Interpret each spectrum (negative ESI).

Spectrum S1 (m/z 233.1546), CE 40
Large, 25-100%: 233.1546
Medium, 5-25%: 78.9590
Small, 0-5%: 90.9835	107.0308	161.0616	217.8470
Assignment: C15H21O2-; most likely C15H22O2 as [M-H]-. No structure assigned. It comes off at 1020 s.

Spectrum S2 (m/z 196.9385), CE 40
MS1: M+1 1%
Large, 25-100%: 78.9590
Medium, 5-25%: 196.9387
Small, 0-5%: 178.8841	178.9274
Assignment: [M+Na-2H]- of CH6O6P2, probably Medronic acid, O=P(O)(O)CP(=O)(O)O. Class: Organic phosphonic acids and derivatives. Another ion of the same compound would help confirm this. Estimated probability 0.76. It comes off at 1021 s.
Peak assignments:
78.9590 = O3P- metaphosphate
196.9387 = precursor

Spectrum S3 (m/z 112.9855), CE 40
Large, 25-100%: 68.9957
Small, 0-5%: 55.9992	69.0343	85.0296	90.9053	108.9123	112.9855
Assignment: Tentatively Trifluoroacetic acid, O=C(O)C(F)(F)F or a related isomer (C2HF3O2, [M-H]-). Class: Carboxylic acids and derivatives. Estimated probability 0.52. It comes off at 1021 s.
Structure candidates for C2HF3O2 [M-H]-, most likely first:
Trifluoroacetic acid, O=C(O)C(F)(F)F: 0.49
none of these: 0.51
Peak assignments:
68.9957 = CF3- (loss of CO2)
112.9855 = precursor

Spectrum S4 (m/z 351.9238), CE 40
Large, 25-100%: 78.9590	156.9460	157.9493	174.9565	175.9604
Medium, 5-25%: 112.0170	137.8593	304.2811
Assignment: Likely inorganic or metal-containing ion. Estimated probability 0.80. It comes off at 1021 s.

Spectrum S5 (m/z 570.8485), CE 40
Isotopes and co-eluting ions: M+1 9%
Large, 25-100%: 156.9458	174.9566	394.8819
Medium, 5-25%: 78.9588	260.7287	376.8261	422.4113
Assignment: Likely inorganic or metal-containing ion. Estimated probability 0.80. It comes off at 1021 s.

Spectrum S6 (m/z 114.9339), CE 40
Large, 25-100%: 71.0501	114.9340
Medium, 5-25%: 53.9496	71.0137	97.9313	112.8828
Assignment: Unknown. The spectrum may be mixed. It comes off at 1021 s.

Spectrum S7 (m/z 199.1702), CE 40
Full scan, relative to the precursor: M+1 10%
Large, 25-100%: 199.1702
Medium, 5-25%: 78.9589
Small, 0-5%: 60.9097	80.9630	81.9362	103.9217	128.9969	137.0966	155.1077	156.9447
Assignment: C12H23O2-; most likely C12H24O2 as [M-H]-. No structure assigned. It comes off at 1022 s.

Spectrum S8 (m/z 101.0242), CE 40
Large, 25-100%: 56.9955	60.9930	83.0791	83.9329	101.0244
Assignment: The ion is C4H5O3-. The spectrum may be mixed. It comes off at 1022 s.

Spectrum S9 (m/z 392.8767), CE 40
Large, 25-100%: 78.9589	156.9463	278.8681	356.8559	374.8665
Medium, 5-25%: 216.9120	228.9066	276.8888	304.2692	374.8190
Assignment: Likely inorganic or metal-containing ion. Estimated probability 0.80. It comes off at 1022 s.

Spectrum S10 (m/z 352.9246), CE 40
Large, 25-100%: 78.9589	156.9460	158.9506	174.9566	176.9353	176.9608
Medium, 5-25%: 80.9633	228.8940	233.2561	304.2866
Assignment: Likely inorganic or metal-containing ion. Estimated probability 0.80. It comes off at 1022 s.

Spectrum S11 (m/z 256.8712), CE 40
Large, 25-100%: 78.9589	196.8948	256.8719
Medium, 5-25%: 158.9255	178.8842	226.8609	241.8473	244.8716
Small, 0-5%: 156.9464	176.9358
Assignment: Likely inorganic or metal-containing ion. Estimated probability 0.80. It comes off at 1023 s.

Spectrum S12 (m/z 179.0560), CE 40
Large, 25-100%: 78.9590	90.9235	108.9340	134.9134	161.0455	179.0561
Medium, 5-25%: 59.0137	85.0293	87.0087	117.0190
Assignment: The ion is C6H11O6-. Much of the strong signal is not assigned to this ion. The spectrum may be mixed. It comes off at 1024 s.

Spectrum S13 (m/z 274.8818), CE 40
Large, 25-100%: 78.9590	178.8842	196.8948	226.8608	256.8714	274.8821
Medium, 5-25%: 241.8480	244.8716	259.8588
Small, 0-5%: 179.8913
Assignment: Likely inorganic or metal-containing ion. Estimated probability 0.80. It comes off at 1024 s.

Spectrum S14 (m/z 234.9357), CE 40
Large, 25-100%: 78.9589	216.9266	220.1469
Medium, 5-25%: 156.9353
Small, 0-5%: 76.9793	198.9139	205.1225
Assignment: Likely inorganic or metal-containing ion. Estimated probability 0.80. The spectrum may be mixed. It comes off at 1024 s.

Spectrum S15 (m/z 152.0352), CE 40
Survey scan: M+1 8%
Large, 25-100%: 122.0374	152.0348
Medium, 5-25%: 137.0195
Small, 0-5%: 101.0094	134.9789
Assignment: C7H6NO3-; most likely C7H7NO3 as [M-H]-. No structure assigned. It comes off at 1024 s.

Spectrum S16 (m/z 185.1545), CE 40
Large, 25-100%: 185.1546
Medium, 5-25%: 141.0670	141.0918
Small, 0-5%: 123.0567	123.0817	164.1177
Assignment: C11H21O2-; most likely C11H22O2 as [M-H]-. No structure assigned. Estimated probability 0.80. It comes off at 1024 s.
Peak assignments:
123.0817 = C8H11O- (loss of C3H10O)
141.0918 = C8H13O2- (loss of C3H8)
185.1546 = precursor

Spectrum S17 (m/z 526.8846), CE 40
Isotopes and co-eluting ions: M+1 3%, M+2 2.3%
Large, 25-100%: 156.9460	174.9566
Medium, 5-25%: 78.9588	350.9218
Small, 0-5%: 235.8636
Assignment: Likely inorganic or metal-containing ion. Estimated probability 0.80. It comes off at 1025 s.

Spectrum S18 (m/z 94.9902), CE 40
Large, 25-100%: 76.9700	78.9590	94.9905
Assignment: Tentative composition CH4O3P-. The spectrum may be mixed. It comes off at 1025 s.

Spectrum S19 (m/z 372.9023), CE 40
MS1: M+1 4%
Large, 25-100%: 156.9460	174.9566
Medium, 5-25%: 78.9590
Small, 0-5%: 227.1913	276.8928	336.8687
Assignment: Likely inorganic or metal-containing ion. Estimated probability 0.80. It comes off at 1025 s.

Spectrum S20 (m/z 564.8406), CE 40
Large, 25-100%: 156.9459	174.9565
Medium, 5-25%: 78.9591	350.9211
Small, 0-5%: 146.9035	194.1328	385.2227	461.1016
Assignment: Likely inorganic or metal-containing ion. Estimated probability 0.80. It comes off at 1025 s.

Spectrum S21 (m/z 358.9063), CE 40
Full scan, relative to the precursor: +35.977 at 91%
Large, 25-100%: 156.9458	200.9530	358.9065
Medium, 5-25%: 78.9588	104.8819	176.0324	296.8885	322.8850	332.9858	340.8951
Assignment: Likely inorganic or metal-containing ion. Estimated probability 0.80. It comes off at 1025 s.

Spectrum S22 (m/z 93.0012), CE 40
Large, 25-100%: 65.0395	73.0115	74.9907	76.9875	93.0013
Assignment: Tentative composition C2H5O2S-. Another ion of the same compound would help confirm this. The spectrum may be mixed. It comes off at 1026 s.

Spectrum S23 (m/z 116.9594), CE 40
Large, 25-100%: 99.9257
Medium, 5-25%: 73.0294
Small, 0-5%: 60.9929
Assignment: Likely inorganic or metal-containing ion. Estimated probability 0.80. The spectrum may be mixed. It comes off at 1026 s.

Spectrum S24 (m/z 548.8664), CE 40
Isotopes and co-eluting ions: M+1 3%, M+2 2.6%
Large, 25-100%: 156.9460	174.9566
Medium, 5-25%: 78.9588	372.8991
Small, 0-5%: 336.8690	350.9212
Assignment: Likely inorganic or metal-containing ion. Estimated probability 0.80. It comes off at 1027 s.

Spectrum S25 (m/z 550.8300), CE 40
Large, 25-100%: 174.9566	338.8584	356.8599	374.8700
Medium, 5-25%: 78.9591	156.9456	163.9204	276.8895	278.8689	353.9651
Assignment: Likely inorganic or metal-containing ion. Estimated probability 0.80. It comes off at 1027 s.

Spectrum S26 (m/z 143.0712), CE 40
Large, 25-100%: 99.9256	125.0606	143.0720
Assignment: The ion is C7H11O3-. The spectrum may be mixed. It comes off at 1027 s.

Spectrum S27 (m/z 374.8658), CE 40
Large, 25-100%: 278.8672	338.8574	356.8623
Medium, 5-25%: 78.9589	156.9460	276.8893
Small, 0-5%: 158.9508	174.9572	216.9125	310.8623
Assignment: Likely inorganic or metal-containing ion. Estimated probability 0.80. The spectrum may be mixed. It comes off at 1027 s.

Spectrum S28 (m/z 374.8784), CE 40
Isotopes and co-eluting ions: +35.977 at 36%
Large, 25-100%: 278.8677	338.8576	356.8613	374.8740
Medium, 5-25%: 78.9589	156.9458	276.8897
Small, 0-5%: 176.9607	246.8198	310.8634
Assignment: Likely inorganic or metal-containing ion. Estimated probability 0.80. It comes off at 1028 s.

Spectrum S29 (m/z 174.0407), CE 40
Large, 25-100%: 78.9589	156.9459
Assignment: Tentative composition C6H8NO5-. Much of the strong signal is not assigned to this ion. The spectrum may be mixed. It comes off at 1028 s.

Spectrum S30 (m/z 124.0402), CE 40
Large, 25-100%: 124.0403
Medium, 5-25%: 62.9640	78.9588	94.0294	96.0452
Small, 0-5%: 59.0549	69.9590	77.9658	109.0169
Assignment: Mass differences fit CO to 96.0452, CH2O to 94.0294. It comes off at 1028 s.

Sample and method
Acquired on: Thermo Q Exactive HF-X Orbitrap
Method: data-dependent MS/MS, negative mode
Run type: pooled QC
This injection: material: Brain; chromatography: HILIC; SeQuant ZIC- pHILIC (150 x 2.1mm,5um)
Project: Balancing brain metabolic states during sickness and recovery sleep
